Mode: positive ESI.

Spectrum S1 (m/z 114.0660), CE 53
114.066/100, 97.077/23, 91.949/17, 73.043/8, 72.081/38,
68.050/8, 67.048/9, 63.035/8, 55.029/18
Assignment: Ion C4H8N3O+, likely [M+H]+ of C4H7N3O; structure open. The spectrum may be mixed. Elutes at 991 s.

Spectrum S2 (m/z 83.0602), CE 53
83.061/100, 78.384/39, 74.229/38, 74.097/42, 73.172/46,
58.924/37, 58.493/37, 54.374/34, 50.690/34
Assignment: Best ion formula, uncertain: C4H7N2+. This scan alone may not settle the call. Some main peaks are unassigned, so the spectrum may be mixed. Elutes at 993 s.

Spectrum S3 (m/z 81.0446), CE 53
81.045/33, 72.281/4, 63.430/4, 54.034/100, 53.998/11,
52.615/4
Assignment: Ion C4H5N2+, likely [M+H]+ of C4H4N2; structure open. Elutes at 993 s.
Candidates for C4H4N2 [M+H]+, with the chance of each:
Pyrimidine, c1cncnc1, p=0.29
Pyridazine, c1ccnnc1, p=0.07
Pyrazine, c1cnccn1, p=0.07
not listed, p=0.57
Fragment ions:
81.045 precursor
54.034 C3H4N+ (loss of HCN)

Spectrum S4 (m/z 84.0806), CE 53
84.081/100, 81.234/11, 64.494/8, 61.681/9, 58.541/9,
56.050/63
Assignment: Ion formula C5H10N+; adduct and structure open. This scan alone may not settle the call. The spectrum may be mixed. Elutes at 994 s.
Candidates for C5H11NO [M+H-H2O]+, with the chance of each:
Prolinol, OCC1CCCN1, p=0.16
not listed, p=0.84
Fragment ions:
84.081 precursor
56.050 C3H6N+ (loss of C2H4)

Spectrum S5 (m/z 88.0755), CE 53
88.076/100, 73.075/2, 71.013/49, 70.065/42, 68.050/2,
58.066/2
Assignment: Ion C4H10NO+, likely [M+H]+ of C4H9NO; structure open. Elutes at 994 s.

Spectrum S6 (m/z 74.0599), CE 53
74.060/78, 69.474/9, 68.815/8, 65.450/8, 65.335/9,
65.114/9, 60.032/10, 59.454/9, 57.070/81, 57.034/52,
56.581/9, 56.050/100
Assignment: Ion C3H8NO+, likely [M+H]+ of C3H7NO; structure open. The spectrum may be mixed. Elutes at 994 s.
Candidates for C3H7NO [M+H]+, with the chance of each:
Aminoacetone, CC(=O)CN, p=0.51
not listed, p=0.49
Fragment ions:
74.060 precursor
57.034 C3H5O+ (loss of NH3)
56.050 C3H6N+ (loss of H2O)

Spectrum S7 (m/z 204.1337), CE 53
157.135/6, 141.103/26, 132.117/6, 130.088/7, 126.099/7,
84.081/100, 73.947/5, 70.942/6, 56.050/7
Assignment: Ion C8H18N3O3+, likely [M+H]+ of C8H17N3O3; structure open. Likely class: Carboxylic acids and derivatives. Elutes at 998 s.
Candidates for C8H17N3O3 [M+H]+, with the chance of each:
N(6)-glycyl-lysine, NCC(=O)NCCCCC(N)C(=O)O, p=0.16
GK dipeptide, NCCCCC(NC(=O)CN)C(=O)O, p=0.09
not listed, p=0.75
Fragment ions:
141.103 C7H13N2O+ (loss of CH5NO2)
130.088 C6H12NO2+ (loss of C2H6N2O)
84.081 C5H10N+ (loss of C3H8N2O3)
56.050 C3H6N+ (loss of C5H12N2O3)

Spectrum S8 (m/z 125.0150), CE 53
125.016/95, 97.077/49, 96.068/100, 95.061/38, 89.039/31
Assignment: Ion formula C7H6Cl+; adduct and structure open. This scan alone may not settle the call. Elutes at 998 s.

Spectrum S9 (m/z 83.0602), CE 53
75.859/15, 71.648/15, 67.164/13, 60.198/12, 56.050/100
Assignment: Ion formula C4H7N2+; adduct and structure open. This scan alone may not settle the call. Elutes at 1000 s.
Candidates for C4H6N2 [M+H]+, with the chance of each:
Fomepizole, Cc1cn[nH]c1, p=0.13
1-Methylimidazole, Cn1ccnc1, p=0.03
not listed, p=0.84
Fragment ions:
56.050 C3H6N+ (loss of HCN)

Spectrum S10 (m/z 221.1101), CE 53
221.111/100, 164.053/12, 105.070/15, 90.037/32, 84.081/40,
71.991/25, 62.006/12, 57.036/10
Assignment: Tentatively Xylazine, Cc1cccc(C)c1NC1=NCCCS1 (C12H16N2S, [M+H]+). Likely class: Benzene and substituted derivatives. Elutes at 1001 s.
Candidates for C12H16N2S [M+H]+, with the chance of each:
Xylazine, Cc1cccc(C)c1NC1=NCCCS1, p=0.70
N-(2,4-dimethylphenyl)-5,6-dihydro-4H-1,3-thiazin-2-amine, Cc1ccc(NC2=NCCCS2)c(C)c1, p=0.04
not listed, p=0.26
Fragment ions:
221.111 precursor
164.053 C9H10NS+ (loss of C3H7N)
105.070 C8H9+ (loss of C4H8N2S)
90.037 C3H8NS+ (loss of C9H9N)
84.081 C5H10N+ (loss of C7H7NS)
71.991 C2H2NS+ (loss of C10H15N)
62.006 CH4NS+ (loss of C11H13N)

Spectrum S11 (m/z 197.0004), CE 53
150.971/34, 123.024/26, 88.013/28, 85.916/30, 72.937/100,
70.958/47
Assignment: Reads as inorganic or metal-containing ion. The spectrum may be mixed. Elutes at 1001 s.

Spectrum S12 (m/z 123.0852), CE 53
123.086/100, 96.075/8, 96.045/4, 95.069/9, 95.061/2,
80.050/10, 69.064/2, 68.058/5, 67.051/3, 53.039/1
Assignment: Neutral losses: HCN to 96.075. Elutes at 1003 s.

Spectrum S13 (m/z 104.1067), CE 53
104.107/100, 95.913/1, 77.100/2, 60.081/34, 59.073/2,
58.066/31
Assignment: Tentatively Choline, C[N+](C)(C)CCO (C5H14NO, [M]+). Likely class: Organonitrogen compounds. Elutes at 1003 s.
Candidates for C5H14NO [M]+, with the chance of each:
Choline, C[N+](C)(C)CCO, p=0.67
not listed, p=0.33
Fragment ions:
104.107 precursor
60.081 C3H10N+ (loss of C2H4O)
58.066 C3H8N+ (loss of C2H6O)

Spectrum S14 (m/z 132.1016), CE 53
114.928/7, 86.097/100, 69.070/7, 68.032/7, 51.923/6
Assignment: Ion C6H14NO2+, likely [M+H]+ of C6H13NO2; structure open. Likely class: Carboxylic acids and derivatives. Elutes at 1004 s.
Candidates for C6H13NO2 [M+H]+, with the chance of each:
Leucine, CC(C)CC(N)C(=O)O, p=0.34
Norleucine, CCCCC(N)C(=O)O, p=0.07
Isoleucine, CCC(C)C(N)C(=O)O, p=0.04
not listed, p=0.55
Fragment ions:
86.097 C5H12N+ (loss of CH2O2)
69.070 C5H9+ (loss of CH5NO2)

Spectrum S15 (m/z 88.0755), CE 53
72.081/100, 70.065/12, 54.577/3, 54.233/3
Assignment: Ion C4H10NO+, likely [M+H]+ of C4H9NO; structure open. Elutes at 1004 s.

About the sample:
Source: Rattus norvegicus
MS platform: Thermo Q Exactive Orbitrap
Study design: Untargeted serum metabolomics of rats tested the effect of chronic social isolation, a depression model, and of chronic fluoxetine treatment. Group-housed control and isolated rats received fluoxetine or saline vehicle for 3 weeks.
Sample metadata: health: control (group housed); treatment: vehicle (saline); time: 3 weeks treatment; material: serum; chromatography: HILIC; SeQuant ZIC-HILIC (150 x 2.1mm,5um)
Study: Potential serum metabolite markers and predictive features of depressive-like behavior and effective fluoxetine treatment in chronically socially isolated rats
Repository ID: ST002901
